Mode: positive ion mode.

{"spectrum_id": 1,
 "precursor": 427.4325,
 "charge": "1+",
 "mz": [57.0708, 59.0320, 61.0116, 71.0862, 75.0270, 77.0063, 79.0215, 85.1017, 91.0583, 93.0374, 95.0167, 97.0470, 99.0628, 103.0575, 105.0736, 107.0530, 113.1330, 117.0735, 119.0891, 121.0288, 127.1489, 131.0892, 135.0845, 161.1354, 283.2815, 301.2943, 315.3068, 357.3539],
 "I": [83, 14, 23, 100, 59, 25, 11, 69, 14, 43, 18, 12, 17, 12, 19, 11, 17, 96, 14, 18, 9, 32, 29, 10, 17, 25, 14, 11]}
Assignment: Small ions: 127.1489 C9H19+, 113.1330 C8H17+, 85.1017 C6H13+, 71.0862 C5H11+. No confident formula. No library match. Retention 865 s. CE 30.

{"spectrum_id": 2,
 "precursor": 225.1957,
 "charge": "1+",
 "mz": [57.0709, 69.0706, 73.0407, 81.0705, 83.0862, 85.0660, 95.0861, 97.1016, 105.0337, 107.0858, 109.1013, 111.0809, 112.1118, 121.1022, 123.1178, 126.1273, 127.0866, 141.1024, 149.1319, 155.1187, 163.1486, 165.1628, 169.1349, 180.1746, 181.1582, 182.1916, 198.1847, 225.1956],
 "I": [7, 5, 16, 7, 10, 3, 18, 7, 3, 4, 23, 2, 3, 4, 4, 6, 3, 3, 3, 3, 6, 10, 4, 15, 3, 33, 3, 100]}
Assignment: Tentative composition C13H25N2O+. This spectrum alone may not be enough to confirm it. Estimated probability 0.83. Retention 863 s. CE 30.
Annotated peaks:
  225.1956: C13H25N2O+ (precursor)
  182.1916: C12H24N+ (HNCO lost)
  180.1746: C12H22N+ (CH3NO lost)
  169.1349: C9H17N2O+ (C4H8 lost)
  163.1486: C12H19+ (CH6N2O lost)
  155.1187: C8H15N2O+ (C5H10 lost)
  141.1024: C7H13N2O+ (C6H12 lost)
  127.0866: C6H11N2O+ (C7H14 lost)
  126.1273: C8H16N+ (C5H9NO lost)
  123.1178: C9H15+
  121.1022: C9H13+
  112.1118: C7H14N+
  111.0809: C7H11O+
  109.1013: C8H13+
  107.0858: C8H11+
  105.0337: C7H5O+
  97.1016: C7H13+
  95.0861: C7H11+
  85.0660: C5H9O+
  83.0862: C6H11+
  81.0705: C6H9+
  73.0407: C2H5N2O+
  69.0706: C5H9+
  57.0709: C4H9+

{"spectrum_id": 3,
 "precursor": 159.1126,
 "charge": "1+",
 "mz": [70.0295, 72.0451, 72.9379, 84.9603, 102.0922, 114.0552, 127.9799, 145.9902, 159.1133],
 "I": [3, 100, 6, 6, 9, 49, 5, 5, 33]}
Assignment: Tentatively N,N-dimethylmorpholine-4-carboxamide, CN(C)C(=O)N1CCOCC1 (C7H14N2O2, [M+H]+). Estimated probability 0.55. Retention 863 s. CE 30.
Candidates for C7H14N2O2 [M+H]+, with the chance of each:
  N,N-dimethylmorpholine-4-carboxamide, CN(C)C(=O)N1CCOCC1 55%
  none of these 45%
Annotated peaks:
  159.1133: C7H15N2O2+ (precursor)
  114.0552: C5H8NO2+ (C2H7N lost)
  102.0922: C5H12NO+ (C2H3NO lost)
  72.0451: C3H6NO+ (C4H9NO lost)

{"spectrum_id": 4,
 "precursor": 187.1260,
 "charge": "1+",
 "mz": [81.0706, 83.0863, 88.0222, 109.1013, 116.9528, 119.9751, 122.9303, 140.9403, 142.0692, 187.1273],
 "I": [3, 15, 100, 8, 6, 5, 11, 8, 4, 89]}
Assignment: Tentatively 3-cyclohexyl-1,1-dimethylthiourea, CN(C)C(=S)NC1CCCCC1 (C9H18N2S, [M+H]+). Estimated probability 0.62. Retention 867 s. CE 30.
Candidates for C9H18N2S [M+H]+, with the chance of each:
  3-cyclohexyl-1,1-dimethylthiourea, CN(C)C(=S)NC1CCCCC1 62%
  none of these 38%
Annotated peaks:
  187.1273: C9H19N2S+ (precursor)
  142.0692: C7H12NS+ (C2H7N lost)
  109.1013: C8H13+ (CH6N2S lost)
  88.0222: C3H6NS+ (C6H13N lost)
  83.0863: C6H11+

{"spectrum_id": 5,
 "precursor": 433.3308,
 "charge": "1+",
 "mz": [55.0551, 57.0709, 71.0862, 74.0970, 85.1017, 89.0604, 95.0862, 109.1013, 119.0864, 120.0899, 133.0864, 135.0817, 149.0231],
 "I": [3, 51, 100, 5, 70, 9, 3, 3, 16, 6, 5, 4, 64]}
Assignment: Likely formula C27H44O4 ([M+H]+, ion C27H45O4+). Likely class: Benzene and substituted derivatives. Estimated probability 0.90. Retention 864 s. CE 30.
Candidates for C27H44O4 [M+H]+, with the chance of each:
  CC(C)CCCCCCCOC(=O)c1ccccc1C(=O)OCCCCCCC(C)C 14%
  2-O-decyl 1-O-nonyl benzene-1,2-dicarboxylate, CCCCCCCCCCOC(=O)c1ccccc1C(=O)OCCCCCCCCC 9%
  none of these 77%
Annotated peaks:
  149.0231: C8H5O3+
  135.0817: C9H11O+
  119.0864: C9H11+
  85.1017: C6H13+
  71.0862: C5H11+
  57.0709: C4H9+

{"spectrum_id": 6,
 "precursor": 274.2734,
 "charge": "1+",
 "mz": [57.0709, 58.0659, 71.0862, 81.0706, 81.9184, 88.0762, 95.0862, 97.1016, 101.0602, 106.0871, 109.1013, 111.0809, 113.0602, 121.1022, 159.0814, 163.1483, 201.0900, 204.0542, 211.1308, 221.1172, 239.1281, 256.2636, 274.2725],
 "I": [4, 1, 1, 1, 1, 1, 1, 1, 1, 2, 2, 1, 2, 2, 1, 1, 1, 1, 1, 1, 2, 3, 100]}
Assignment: Neutral losses: H2O to 256.2636. Small ions: 106.0871 C4H12NO2+, 88.0762 C4H10NO+, 71.0862 C5H11+, 58.0659 C3H8N+. No confident formula. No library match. Retention 866 s. CE 30.

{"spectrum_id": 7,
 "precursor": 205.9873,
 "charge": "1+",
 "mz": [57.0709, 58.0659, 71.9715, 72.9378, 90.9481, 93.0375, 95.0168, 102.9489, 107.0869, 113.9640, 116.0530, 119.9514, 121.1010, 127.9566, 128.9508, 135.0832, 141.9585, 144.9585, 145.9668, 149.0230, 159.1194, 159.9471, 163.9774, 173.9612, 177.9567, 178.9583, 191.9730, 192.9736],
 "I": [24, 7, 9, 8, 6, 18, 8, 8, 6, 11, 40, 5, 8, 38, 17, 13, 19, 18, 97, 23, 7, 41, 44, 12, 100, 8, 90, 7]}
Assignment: Likely inorganic or metal-containing ion. Estimated probability 0.80. Retention 864 s. CE 30.

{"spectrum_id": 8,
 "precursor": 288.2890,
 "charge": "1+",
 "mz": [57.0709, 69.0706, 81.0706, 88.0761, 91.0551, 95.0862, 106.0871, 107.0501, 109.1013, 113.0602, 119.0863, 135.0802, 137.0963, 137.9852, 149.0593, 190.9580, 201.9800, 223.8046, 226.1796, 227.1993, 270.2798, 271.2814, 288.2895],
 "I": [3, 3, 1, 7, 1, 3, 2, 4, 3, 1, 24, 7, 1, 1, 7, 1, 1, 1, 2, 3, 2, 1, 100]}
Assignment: Composition C17H38NO2+; not identified further. Retention 865 s. CE 30.

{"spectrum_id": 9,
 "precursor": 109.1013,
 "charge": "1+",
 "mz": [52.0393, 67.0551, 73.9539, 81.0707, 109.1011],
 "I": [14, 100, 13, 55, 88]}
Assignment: Tentative composition C8H13+. Estimated probability 0.71. Retention 868 s. CE 30.
Annotated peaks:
  109.1011: C8H13+ (precursor)
  81.0707: C6H9+ (C2H4 lost)
  67.0551: C5H7+ (C3H6 lost)

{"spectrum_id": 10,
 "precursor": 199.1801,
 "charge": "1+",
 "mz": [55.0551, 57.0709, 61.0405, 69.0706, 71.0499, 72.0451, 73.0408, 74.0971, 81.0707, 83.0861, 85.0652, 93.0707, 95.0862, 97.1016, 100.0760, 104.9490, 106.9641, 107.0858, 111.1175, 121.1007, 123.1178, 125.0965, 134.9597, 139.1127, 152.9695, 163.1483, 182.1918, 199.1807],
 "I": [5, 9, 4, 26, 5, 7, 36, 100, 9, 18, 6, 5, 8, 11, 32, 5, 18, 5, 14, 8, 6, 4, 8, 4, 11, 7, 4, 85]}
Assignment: Likely formula C11H22N2O ([M+H]+, ion C11H23N2O+). Estimated probability 0.90. Retention 867 s. CE 30.
Candidates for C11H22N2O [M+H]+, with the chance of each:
  3-cyclohexyl-1,1-diethylurea, CCN(CC)C(=O)NC1CCCCC1 10%
  none of these 90%
Annotated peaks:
  199.1807: C11H23N2O+ (precursor)
  125.0965: C8H13O+ (C3H10N2 lost)
  123.1178: C9H15+ (C2H8N2O lost)
  121.1007: C9H13+ (C2H10N2O lost)
  111.1175: C8H15+ (C3H8N2O lost)
  107.0858: C8H11+ (C3H12N2O lost)
  100.0760: C5H10NO+ (C6H13N lost)
  97.1016: C7H13+
  95.0862: C7H11+
  93.0707: C7H9+
  85.0652: C5H9O+
  83.0861: C6H11+
  81.0707: C6H9+
  74.0971: C4H12N+
  73.0408: C2H5N2O+
  72.0451: C3H6NO+
  71.0499: C4H7O+
  69.0706: C5H9+
  57.0709: C4H9+
  55.0551: C4H7+

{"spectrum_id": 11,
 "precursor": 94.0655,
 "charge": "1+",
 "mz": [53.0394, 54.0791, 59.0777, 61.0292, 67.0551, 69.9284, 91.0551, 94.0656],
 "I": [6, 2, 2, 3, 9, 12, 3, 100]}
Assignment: Neutral losses: HCN to 67.0551. No confident formula. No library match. Retention 866 s. CE 30.

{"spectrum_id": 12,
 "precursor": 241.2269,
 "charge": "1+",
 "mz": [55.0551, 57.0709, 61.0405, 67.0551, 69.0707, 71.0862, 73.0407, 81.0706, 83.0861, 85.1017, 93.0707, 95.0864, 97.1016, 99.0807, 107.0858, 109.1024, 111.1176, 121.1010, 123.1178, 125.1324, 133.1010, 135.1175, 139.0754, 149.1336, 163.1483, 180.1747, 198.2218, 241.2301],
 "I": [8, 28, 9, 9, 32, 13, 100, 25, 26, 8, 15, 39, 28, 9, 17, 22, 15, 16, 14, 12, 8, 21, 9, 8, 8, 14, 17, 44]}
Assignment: Tentative composition C14H29N2O+. Estimated probability 0.76. Retention 867 s. CE 30.
Annotated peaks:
  241.2301: C14H29N2O+ (precursor)
  198.2218: C13H28N+ (HNCO lost)
  180.1747: C12H22N+ (C2H7NO lost)
  163.1483: C12H19+ (C2H10N2O lost)
  149.1336: C11H17+ (C3H12N2O lost)
  125.1324: C9H17+
  123.1178: C9H15+
  121.1010: C9H13+
  111.1176: C8H15+
  109.1024: C8H13+
  107.0858: C8H11+
  99.0807: C6H11O+
  97.1016: C7H13+
  95.0864: C7H11+
  93.0707: C7H9+
  85.1017: C6H13+
  83.0861: C6H11+
  81.0706: C6H9+
  73.0407: C2H5N2O+
  71.0862: C5H11+
  69.0707: C5H9+
  67.0551: C5H7+
  57.0709: C4H9+
  55.0551: C4H7+

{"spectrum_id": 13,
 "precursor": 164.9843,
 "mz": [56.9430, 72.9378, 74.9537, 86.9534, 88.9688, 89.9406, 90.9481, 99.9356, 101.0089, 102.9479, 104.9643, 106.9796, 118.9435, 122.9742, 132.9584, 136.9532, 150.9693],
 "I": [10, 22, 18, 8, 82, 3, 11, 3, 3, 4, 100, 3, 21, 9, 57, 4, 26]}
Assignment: Likely inorganic or metal-containing ion. Estimated probability 0.80. Retention 867 s. CE 30.

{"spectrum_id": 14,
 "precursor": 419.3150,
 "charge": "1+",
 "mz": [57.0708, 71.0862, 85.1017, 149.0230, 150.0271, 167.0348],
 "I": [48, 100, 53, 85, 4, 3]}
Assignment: Small ions: 85.1017 C6H13+, 71.0862 C5H11+. No confident formula. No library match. Retention 866 s. CE 30.

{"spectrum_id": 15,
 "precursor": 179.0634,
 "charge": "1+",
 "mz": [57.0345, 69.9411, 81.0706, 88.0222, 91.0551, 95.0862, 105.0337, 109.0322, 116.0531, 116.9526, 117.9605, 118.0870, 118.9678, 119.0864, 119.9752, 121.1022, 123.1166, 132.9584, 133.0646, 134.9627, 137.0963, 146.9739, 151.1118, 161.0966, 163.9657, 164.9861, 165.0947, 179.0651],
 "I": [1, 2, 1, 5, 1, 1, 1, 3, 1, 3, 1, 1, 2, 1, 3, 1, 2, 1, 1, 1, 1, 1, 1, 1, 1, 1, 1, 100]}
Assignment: Small ions: 119.0864 C9H11+, 118.0870 C5H12NO2+, 91.0551 C7H7+. No confident formula. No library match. Retention 863 s. CE 30.

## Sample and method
Source: Homo sapiens
Mass spectrometer: Agilent 6545 QTOF
Strain: MDA-MB-231
Genotype: KDM2B knockdown (shKDM2B)
Extract: 80% methanol
Material: breast cancer cells
Sample: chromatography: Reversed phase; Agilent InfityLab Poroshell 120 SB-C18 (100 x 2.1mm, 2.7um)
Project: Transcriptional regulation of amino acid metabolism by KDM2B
